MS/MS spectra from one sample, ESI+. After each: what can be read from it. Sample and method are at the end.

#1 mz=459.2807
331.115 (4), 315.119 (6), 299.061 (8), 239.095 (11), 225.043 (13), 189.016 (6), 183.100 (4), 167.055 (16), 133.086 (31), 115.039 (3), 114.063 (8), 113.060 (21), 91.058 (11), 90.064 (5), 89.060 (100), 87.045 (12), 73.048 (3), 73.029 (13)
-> Small ions: 89.060 C4H9O2+, 87.045 C4H7O2+, 73.029 C3H5O2+. It comes off at 162 s.

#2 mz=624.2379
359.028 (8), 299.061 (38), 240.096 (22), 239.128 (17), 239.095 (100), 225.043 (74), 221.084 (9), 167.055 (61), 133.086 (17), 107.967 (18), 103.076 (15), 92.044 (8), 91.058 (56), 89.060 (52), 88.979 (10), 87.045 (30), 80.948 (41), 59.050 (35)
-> Small ions: 89.060 C4H9O2+, 87.045 C4H7O2+, 59.050 C3H7O+. It comes off at 163 s.

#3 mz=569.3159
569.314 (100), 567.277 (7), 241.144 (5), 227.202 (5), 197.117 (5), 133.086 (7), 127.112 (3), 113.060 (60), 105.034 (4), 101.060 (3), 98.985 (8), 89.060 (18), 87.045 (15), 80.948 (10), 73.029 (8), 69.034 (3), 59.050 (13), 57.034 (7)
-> Best ion formula, uncertain: C26H49O13+. It comes off at 163 s.

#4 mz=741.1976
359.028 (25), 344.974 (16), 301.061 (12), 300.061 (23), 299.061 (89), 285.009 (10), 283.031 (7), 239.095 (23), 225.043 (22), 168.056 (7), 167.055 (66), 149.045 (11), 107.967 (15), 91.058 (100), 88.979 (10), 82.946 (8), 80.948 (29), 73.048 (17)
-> Likely siloxane background ion. It comes off at 163 s.

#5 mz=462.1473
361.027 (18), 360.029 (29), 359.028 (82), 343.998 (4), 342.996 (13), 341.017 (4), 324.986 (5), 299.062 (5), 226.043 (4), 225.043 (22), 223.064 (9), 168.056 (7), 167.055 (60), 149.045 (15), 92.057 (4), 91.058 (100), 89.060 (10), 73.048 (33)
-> Likely siloxane background ion. It comes off at 162 s.

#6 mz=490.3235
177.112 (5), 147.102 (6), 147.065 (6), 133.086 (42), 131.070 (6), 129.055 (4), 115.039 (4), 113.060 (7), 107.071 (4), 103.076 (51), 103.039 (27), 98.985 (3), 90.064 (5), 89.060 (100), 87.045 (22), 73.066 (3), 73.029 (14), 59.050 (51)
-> Fragments: 89.060 C4H9O2+, 59.050 C3H7O+. [M+NH4]+ of C21H44O11; a weak lead is COCCOCCOCCOCCOCCOCCOCCOCCOCCOCCO or something close to it. It comes off at 159 s.
Ranked candidates for C21H44O11 [M+NH4]+: 0.44 COCCOCCOCCOCCOCCOCCOCCOCCOCCOCCO; 0.56 not listed

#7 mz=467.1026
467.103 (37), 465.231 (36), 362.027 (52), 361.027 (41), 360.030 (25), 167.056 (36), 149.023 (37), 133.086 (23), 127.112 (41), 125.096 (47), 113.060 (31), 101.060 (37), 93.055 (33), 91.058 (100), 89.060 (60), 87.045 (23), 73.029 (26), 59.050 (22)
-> Small ions: 93.055 C3H9O3+, 89.060 C4H9O2+, 87.045 C4H7O2+, 73.029 C3H5O2+, 59.050 C3H7O+. It comes off at 160 s.

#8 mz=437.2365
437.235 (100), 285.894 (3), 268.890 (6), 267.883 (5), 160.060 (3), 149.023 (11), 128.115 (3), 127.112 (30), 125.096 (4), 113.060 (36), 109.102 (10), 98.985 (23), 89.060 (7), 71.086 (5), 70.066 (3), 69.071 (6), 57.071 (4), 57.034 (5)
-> [M+Na]+ of C18H38O10; best candidate, uncertain: Nonaethylene glycol, OCCOCCOCCOCCOCCOCCOCCOCCOCCO. Another ion of the same compound would help confirm this. It comes off at 164 s.

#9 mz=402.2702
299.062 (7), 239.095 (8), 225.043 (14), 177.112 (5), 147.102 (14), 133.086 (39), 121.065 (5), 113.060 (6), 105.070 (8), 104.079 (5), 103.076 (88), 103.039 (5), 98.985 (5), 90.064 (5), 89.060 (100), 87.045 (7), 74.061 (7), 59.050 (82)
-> Main product ions: 147.102 C7H15O3+, 103.076 C5H11O2+, 89.060 C4H9O2+, 59.050 C3H7O+. [M+NH4]+ of C17H36O9; best candidate, uncertain: COCCOCCOCCOCCOCCOCCOCCOCCO. Class: Organooxygen compounds. It comes off at 165 s.
Ranked candidates for C17H36O9 [M+NH4]+: 0.57 COCCOCCOCCOCCOCCOCCOCCOCCO; 0.43 not listed

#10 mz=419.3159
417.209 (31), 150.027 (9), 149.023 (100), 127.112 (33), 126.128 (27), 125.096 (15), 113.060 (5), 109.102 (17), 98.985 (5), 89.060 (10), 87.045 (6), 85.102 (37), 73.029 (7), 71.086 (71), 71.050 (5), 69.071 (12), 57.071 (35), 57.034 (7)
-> Likely formula C26H42O4 ([M+H]+, ion C26H43O4+). A better scan would help confirm this. It comes off at 164 s.
Ranked candidates for C26H42O4 [M+H]+: 0.27 Maxacalcitol, C=C1C(=CC=C2CCCC3(C)C2CCC3C(C)OCCC(C)(C)O)CC(O)CC1O; 0.06 Diisononyl phthalate, CC(C)CCCCCCOC(=O)c1ccccc1C(=O)OCCCCCCC(C)C; 0.04 Octyl decyl phthalate, CCCCCCCCCCOC(=O)c1ccccc1C(=O)OCCCCCCCC; 0.04 bis(4,5-dimethylheptyl) benzene-1,2-dicarboxylate, CCC(C)C(C)CCCOC(=O)c1ccccc1C(=O)OCCCC(C)C(C)CC; 0.04 bis(4,6-dimethylheptyl) benzene-1,2-dicarboxylate, CC(C)CC(C)CCCOC(=O)c1ccccc1C(=O)OCCCC(C)CC(C)C; 0.55 not listed

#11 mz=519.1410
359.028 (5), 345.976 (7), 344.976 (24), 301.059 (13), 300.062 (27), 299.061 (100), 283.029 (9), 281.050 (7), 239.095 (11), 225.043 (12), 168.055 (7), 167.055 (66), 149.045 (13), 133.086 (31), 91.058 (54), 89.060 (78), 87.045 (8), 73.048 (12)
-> Likely siloxane background ion. It comes off at 159 s.

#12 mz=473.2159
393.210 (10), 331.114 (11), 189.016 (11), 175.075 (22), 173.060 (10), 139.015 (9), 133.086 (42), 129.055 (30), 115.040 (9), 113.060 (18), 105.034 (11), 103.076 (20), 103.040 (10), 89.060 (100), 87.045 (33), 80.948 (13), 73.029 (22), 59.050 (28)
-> Small ions: 89.060 C4H9O2+, 87.045 C4H7O2+, 73.029 C3H5O2+, 59.050 C3H7O+. It comes off at 162 s.

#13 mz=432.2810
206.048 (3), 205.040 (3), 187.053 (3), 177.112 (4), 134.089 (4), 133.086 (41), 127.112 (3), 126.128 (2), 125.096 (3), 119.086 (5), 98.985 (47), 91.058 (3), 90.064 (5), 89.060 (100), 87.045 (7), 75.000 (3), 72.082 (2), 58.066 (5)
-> Fragment formulas: 177.112 C8H17O4+, 119.086 C9H11+, 89.060 C4H9O2+, 87.045 C4H7O2+. [M+NH4]+ of C18H38O10; best candidate, uncertain: Nonaethylene glycol, OCCOCCOCCOCCOCCOCCOCCOCCOCCO. It comes off at 164 s.
Ranked candidates for C18H38O10 [M+NH4]+: 0.53 Nonaethylene glycol, OCCOCCOCCOCCOCCOCCOCCOCCOCCO; 0.47 not listed

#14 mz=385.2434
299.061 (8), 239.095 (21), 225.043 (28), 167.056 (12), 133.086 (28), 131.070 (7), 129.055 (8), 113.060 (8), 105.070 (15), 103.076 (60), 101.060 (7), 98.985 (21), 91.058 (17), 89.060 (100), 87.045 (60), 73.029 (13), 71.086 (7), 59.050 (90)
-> Fragments: 103.076 C5H11O2+, 89.060 C4H9O2+, 87.045 C4H7O2+, 59.050 C3H7O+. Best ion formula, uncertain: C17H37O9+. It comes off at 160 s.
Ranked candidates for C17H36O9 [M+H]+: 0.23 COCCOCCOCCOCCOCCOCCOCCOCCO; 0.77 not listed

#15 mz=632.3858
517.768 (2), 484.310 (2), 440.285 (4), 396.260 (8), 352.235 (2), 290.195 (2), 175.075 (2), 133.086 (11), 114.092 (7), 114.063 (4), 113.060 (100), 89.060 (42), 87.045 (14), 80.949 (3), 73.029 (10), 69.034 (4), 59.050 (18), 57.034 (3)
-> Fragments: 396.260 C18H38NO8+, 113.060 C6H9O2+, 89.060 C4H9O2+, 87.045 C4H7O2+, 73.029 C3H5O2+, 59.050 C3H7O+. [M+NH4]+ of C28H54O14; a weak lead is C=C(C)C(=O)OCCOCCOCCOCCOCCOCCOCCOCCOCCOCCOCCOCCO or something close to it. It comes off at 161 s.
Ranked candidates for C28H54O14 [M+NH4]+: 0.36 C=C(C)C(=O)OCCOCCOCCOCCOCCOCCOCCOCCOCCOCCOCCOCCO; 0.64 not listed

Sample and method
Source: Theonella swinhoei
Instrument: Q Exactive
This injection: strain: yellow chemotype
Study: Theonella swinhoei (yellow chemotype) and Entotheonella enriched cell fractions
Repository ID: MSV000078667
